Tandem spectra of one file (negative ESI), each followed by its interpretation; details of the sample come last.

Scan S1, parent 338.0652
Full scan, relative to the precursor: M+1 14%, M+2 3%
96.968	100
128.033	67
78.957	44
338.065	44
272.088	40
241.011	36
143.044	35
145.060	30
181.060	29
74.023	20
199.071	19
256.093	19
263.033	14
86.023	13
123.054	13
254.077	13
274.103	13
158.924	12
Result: Precursor loses C2H5NO2 to 263.033. Retention time: 1.9 min. Energy setting: 30.

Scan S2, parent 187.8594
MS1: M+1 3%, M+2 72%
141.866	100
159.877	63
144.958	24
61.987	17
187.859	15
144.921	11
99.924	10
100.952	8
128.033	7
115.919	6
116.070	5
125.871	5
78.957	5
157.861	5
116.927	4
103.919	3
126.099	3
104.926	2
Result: Likely inorganic or metal-containing ion. (p = 0.80). Retention time: 1.9 min. Energy setting: 30.

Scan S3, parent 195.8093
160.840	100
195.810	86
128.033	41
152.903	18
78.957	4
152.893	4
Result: Likely inorganic or metal-containing ion. (p = 0.80). Retention time: 1.9 min. Energy setting: 30.

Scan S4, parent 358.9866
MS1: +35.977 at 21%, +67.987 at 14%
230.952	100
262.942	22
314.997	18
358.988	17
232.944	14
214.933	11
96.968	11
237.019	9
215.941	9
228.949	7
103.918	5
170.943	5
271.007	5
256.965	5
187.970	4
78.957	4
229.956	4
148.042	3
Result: Likely inorganic or metal-containing ion. (p = 0.80). Retention time: 1.9 min. Energy setting: 30.

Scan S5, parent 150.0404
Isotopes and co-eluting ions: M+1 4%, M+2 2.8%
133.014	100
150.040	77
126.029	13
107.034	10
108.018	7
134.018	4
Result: Precursor loses NH3 to 133.014. Retention time: 1.9 min. Energy setting: 30.

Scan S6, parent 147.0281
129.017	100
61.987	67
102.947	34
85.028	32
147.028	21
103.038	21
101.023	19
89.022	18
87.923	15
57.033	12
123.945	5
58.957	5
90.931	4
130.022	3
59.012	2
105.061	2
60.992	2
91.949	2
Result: The ion is C5H7O5-. Some main peaks are unassigned, so the spectrum may be mixed. The spectrum may be mixed. Retention time: 1.9 min. Energy setting: 30.

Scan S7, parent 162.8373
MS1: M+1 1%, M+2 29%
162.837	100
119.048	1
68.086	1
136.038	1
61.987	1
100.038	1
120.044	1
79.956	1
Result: Likely inorganic or metal-containing ion. This scan alone may not settle the call. (p = 0.68). Retention time: 2.0 min. Energy setting: 30.

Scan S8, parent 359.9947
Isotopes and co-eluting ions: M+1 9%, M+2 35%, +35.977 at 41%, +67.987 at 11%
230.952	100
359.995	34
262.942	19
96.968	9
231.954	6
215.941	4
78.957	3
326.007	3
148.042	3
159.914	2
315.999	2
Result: Likely inorganic or metal-containing ion. (p = 0.80). Retention time: 2.0 min. Energy setting: 30.

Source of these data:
Organism: Homo sapiens
Study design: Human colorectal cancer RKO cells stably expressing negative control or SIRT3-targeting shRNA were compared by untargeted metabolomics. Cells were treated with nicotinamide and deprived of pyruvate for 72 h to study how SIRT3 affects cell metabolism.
Sample metadata: method: negative mode, HSS T3 reversed phase; material: colorectal cancer cells; time: 72 h pyruvate deprivation; strain: RKO; genotype: SIRT3 knockdown (shSIRT3); treatment: nicotinamide 10 mM for 6 h, then pyruvate deprivation
Title: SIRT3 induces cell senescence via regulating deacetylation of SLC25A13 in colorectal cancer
